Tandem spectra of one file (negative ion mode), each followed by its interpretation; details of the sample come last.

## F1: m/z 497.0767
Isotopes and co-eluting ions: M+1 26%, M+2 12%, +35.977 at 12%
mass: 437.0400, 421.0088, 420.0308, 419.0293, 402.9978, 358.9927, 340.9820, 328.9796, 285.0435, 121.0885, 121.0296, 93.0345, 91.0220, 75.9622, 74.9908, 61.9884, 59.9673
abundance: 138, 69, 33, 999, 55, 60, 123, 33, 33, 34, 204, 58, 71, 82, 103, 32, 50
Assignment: Tentative formulas, best first: C21H21O12S-, score 0.24. Neutral losses: C6H6 to 419.0293. By mass alone: 93.0345 C6H5O-. RT = 0.6 min CE 77.

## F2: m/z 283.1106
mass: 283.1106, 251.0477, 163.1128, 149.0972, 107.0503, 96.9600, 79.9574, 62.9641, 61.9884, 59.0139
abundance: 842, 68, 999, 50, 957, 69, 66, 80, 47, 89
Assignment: Tentative formulas, best first: C14H20O4P-, score 0.77; C15H20ClO3-, score 0.21. Top candidate: [M-H]- of C14H21O4P. Assuming C14H20O4P-: fragment formulas: 163.1128 C11H15O-, 149.0972 C10H13O-, 107.0503 C7H7O-. The spectrum may be mixed. RT = 0.6 min CE 77.

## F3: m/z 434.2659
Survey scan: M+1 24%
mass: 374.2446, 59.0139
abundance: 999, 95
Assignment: Likely formula C21H33N3O3 ([M+CH3COO]-, ion C23H36N3O5-). Class: Benzene and substituted derivatives. (p = 0.78). RT = 0.6 min CE 77.
Fragment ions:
- 59.0139: C2H3O2-
- 374.2446: C21H32N3O3- loss of C2H4O2
Structure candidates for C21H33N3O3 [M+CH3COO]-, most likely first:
- CC(C)(C)C(=O)Nc1cc(NC(=O)C(C)(C)C)cc(NC(=O)C(C)(C)C)c1 (0.49)
- N-[3,5-bis(3-methylbutanoylamino)phenyl]-3-methylbutanamide, CC(C)CC(=O)Nc1cc(NC(=O)CC(C)C)cc(NC(=O)CC(C)C)c1 (0.04)
- something else (0.47)

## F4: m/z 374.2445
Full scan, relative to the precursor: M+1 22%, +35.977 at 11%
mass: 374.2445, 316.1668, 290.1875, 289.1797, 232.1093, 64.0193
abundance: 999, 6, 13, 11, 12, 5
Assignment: [M-H]- of C21H33N3O3; best candidate, uncertain: CC(C)(C)C(=O)Nc1cc(NC(=O)C(C)(C)C)cc(NC(=O)C(C)(C)C)c1. Class: Benzene and substituted derivatives. (p = 0.55). RT = 0.6 min CE 77.
Fragment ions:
- 64.0193: C4H2N-
- 232.1093: C12H14N3O2- loss of C9H18O
- 289.1797: C16H23N3O2-•
- 290.1875: C16H24N3O2- loss of C5H8O
- 316.1668: C17H22N3O3- loss of C4H10
- 374.2445: C21H32N3O3- (precursor)
Structure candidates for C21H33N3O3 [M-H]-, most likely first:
- CC(C)(C)C(=O)Nc1cc(NC(=O)C(C)(C)C)cc(NC(=O)C(C)(C)C)c1 (0.55)
- something else (0.45)

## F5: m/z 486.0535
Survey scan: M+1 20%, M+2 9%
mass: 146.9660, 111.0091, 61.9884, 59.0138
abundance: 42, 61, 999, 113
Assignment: Tentative formulas, best first: C22H17ClN3O6S-, score 0.14. By mass alone: 111.0091 C5H3O3-, 59.0138 C2H3O2-. RT = 0.6 min CE 77.

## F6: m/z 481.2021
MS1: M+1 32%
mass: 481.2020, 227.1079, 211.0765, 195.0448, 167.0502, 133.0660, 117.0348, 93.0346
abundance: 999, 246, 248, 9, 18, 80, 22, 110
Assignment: [M-H]- of C31H30O5, probably bis[4-[2-(4-hydroxyphenyl)propan-2-yl]phenyl] carbonate, CC(C)(c1ccc(O)cc1)c1ccc(OC(=O)Oc2ccc(C(C)(C)c3ccc(O)cc3)cc2)cc1. Class: Benzene and substituted derivatives. (p = 0.74). RT = 0.7 min CE 77.
Fragment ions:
- 93.0346: C6H5O- from *c1ccc(O)cc1
- 117.0348: C8H5O-
- 133.0660: C9H9O- from *C(C)(C)c1ccc(O)cc1
- 167.0502: C12H7O-
- 211.0765: C14H11O2-
- 227.1079: C15H15O2- from *Oc1ccc(C(C)(C)c2ccc(O)cc2)cc1
- 481.2020: C31H29O5- (precursor)
Structure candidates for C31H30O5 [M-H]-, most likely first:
- bis[4-[2-(4-hydroxyphenyl)propan-2-yl]phenyl] carbonate, CC(C)(c1ccc(O)cc1)c1ccc(OC(=O)Oc2ccc(C(C)(C)c3ccc(O)cc3)cc2)cc1 (0.74)
- something else (0.26)

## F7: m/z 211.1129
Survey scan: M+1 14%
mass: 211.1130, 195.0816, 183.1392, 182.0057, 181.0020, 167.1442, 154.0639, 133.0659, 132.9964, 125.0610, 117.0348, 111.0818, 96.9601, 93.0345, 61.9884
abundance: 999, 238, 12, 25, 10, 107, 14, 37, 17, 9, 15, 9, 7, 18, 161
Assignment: The ion is C15H15O-. RT = 0.7 min CE 77.

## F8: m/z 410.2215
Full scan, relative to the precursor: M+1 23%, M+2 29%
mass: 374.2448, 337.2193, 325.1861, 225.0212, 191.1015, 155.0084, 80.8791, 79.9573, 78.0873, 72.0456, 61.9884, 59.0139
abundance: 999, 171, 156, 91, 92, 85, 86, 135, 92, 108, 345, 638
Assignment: Ion formula probably C21H33ClN3O3-. Another ion of the same compound would help confirm this. (p = 0.69). RT = 0.7 min CE 77.
Fragment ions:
- 59.0139: C2H3O2-
- 72.0456: C3H6NO-
- 374.2448: C21H32N3O3- loss of HCl

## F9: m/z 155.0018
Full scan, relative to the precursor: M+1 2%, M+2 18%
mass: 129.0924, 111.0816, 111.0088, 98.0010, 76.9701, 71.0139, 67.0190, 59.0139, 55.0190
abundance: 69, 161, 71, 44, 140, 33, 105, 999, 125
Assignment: Tentative formulas, best first: C3H7O5S-, score 0.80. Top candidate: [M-H]- of C3H8O5S. Assuming C3H7O5S-: fragments: 76.9701 CHO2S-, 59.0139 C2H3O2-, 55.0190 C3H3O-. RT = 0.7 min CE 77.

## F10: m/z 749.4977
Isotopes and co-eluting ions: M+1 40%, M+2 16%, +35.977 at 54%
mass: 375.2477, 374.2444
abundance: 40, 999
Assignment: Ion formula probably C42H65N6O6-. Another ion of the same compound would help confirm this. (p = 0.69). RT = 0.7 min CE 77.
Fragment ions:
- 374.2444: C21H32N3O3-

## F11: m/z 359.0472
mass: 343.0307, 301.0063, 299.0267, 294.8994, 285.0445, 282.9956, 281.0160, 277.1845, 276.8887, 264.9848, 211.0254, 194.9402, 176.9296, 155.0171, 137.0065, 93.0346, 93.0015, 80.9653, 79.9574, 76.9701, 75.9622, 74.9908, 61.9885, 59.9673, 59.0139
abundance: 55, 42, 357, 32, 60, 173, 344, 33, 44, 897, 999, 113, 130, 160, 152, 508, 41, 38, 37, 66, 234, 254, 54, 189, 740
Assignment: Tentative formulas, best first: C14H16ClN2O5S-, score 0.39. Neutral losses: C2H4O2 to 299.0267. By mass alone: 93.0346 C6H5O-, 59.0139 C2H3O2-. Often a marker: 93.0346 (phenolate); isomers are possible. The spectrum may be mixed. RT = 0.7 min CE 77.

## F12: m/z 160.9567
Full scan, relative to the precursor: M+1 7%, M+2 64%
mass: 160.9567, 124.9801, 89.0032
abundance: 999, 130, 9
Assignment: Likely formula C6H4Cl2O ([M-H]-, ion C6H3Cl2O-). (p = 0.96). RT = 0.7 min CE 77.
Structure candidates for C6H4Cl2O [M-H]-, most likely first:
- 3,4-Dichlorophenol, Oc1ccc(Cl)c(Cl)c1 (0.16)
- 2,5-Dichlorophenol, Oc1cc(Cl)ccc1Cl (0.14)
- 2,4-Dichlorophenol, Oc1ccc(Cl)cc1Cl (0.09)
- 2,3-Dichlorophenol, Oc1cccc(Cl)c1Cl (0.06)
- 2,6-Dichlorophenol, Oc1c(Cl)cccc1Cl (0.06)
- something else (0.49)

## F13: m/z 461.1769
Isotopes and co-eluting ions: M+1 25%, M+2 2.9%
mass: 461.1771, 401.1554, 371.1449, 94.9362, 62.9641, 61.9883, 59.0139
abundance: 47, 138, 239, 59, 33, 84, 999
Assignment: Tentative formulas, best first: C21H34O7PS-, score 0.22. Neutral losses: C2H4O2 to 401.1554. By mass alone: 59.0139 C2H3O2-. RT = 0.7 min CE 77.

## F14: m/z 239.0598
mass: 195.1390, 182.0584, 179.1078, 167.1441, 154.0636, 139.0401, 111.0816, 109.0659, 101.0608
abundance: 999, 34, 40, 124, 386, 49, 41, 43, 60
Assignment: By mass alone: 101.0608 C5H9O2-. The spectrum may be mixed. RT = 0.7 min CE 77.

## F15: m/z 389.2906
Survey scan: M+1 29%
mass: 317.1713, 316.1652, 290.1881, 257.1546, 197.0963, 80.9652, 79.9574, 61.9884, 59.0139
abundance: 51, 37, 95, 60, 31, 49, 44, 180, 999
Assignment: Ion formula probably C21H41O6-. A better scan would help confirm this. (p = 0.81). RT = 0.7 min CE 77.
Fragment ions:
- 59.0139: C2H3O2-

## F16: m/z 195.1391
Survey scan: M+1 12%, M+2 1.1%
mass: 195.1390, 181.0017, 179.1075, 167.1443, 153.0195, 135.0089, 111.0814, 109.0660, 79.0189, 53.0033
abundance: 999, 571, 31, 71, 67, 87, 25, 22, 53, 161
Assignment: Likely formula C12H20O2 ([M-H]-, ion C12H19O2-). RT = 0.7 min CE 77.

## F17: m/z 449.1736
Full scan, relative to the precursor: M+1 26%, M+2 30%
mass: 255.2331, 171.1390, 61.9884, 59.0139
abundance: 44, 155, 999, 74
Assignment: By mass alone: 171.1390 C10H19O2-, 59.0139 C2H3O2-. RT = 0.7 min CE 77.

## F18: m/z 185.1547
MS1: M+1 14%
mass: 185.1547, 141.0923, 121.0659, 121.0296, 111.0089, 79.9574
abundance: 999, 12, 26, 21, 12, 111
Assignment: Likely formula C11H22O2 ([M-H]-, ion C11H21O2-). RT = 0.7 min CE 77.

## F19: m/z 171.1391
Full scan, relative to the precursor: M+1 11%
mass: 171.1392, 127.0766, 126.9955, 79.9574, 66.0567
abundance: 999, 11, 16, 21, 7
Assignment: Likely formula C10H20O2 ([M-H]-, ion C10H19O2-). RT = 0.7 min CE 77.

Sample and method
Source: Mus musculus
Mass spectrometer: Thermo orbitrap exploris 240
Preparation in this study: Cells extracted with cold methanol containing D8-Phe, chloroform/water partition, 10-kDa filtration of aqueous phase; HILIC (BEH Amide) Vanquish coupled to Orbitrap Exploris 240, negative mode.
Run details: treatment: 13C-labelled BCAA (Leu, Ile, Val) tracer; material: differentiated brown adipocytes; time: 6 h; genotype: MBC knockout; Cell
Project: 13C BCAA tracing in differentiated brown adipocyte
